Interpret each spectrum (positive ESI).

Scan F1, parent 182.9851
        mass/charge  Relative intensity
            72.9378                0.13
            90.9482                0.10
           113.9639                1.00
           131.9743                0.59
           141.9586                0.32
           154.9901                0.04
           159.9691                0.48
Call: Likely inorganic or metal-containing ion. It comes off at 0.7 min.

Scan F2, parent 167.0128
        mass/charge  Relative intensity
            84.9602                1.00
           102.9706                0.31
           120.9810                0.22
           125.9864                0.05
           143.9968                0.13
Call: Likely inorganic or metal-containing ion. It comes off at 0.7 min.

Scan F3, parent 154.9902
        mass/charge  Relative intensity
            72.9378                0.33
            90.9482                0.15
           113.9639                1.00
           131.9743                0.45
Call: Likely inorganic or metal-containing ion. It comes off at 0.7 min.

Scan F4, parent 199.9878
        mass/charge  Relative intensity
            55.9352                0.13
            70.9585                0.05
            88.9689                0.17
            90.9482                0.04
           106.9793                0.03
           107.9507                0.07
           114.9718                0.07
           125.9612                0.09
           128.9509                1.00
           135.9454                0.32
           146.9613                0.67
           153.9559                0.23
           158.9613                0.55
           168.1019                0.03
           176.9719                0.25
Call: Likely inorganic or metal-containing ion. It comes off at 0.8 min.

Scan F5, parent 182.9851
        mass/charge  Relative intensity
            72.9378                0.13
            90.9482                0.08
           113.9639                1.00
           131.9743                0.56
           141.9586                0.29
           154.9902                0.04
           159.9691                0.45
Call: Likely inorganic or metal-containing ion. It comes off at 0.8 min.

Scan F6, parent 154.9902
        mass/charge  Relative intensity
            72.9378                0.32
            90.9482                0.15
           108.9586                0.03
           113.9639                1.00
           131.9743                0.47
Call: Likely inorganic or metal-containing ion. It comes off at 0.8 min.

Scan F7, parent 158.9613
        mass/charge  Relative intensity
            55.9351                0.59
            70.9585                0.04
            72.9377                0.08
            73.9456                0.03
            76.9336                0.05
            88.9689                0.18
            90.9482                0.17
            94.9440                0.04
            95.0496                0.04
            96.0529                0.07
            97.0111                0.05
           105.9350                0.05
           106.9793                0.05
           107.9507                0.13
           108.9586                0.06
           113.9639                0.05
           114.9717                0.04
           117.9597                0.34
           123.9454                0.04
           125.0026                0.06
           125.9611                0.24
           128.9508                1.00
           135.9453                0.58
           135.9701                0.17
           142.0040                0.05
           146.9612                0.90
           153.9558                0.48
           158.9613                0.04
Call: Likely inorganic or metal-containing ion. It comes off at 0.9 min.

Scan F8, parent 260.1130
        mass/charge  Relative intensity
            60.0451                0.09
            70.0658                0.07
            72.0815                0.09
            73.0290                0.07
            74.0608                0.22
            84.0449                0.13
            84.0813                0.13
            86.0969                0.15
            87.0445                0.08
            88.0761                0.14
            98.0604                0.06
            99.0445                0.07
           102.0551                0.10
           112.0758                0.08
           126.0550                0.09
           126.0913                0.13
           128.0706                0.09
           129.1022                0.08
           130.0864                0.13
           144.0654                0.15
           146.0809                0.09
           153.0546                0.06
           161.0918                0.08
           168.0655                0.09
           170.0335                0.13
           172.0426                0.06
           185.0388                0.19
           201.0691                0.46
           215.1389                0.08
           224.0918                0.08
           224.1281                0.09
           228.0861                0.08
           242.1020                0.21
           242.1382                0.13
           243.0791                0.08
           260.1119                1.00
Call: Tentative composition C11H18NO6+. It comes off at 0.9 min.
Possible structures for C11H17NO6 [M+H]+ (probability): C#CCCC(=O)NC(C=O)C(O)C(O)C(O)CO 0.17; none of these 0.83
Peak assignments: 260.1119: precursor; 242.1020: C11H16NO5+ (H2O lost); 224.0918: C11H14NO4+ (2 H2O lost); 168.0655: C8H10NO3+ (C3H8O3 lost); 153.0546: C8H9O3+; 146.0809: C6H12NO3+; 144.0654: C6H10NO3+; 130.0864: C6H12NO2+; 128.0706: C6H10NO2+; 126.0913: C7H12NO+; 126.0550: C6H8NO2+; 112.0758: C6H10NO+; 102.0551: C4H8NO2+; 99.0445: C5H7O2+; 98.0604: C5H8NO+; 88.0761: C4H10NO+; 87.0445: C4H7O2+; 86.0969: C5H12N+; 84.0813: C5H10N+; 84.0449: C4H6NO+; 74.0608: C3H8NO+; 73.0290: C3H5O2+; 72.0815: C4H10N+; 70.0658: C4H8N+; 60.0451: C2H6NO+

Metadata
Source given for the study: environmental samples
Study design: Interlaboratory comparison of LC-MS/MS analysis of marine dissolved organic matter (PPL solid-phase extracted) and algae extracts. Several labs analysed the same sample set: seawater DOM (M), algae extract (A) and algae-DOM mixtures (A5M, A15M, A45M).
Method: laboratory 8
Extract: PPL solid-phase extraction
Material: algae extract 5% in marine DOM
Project: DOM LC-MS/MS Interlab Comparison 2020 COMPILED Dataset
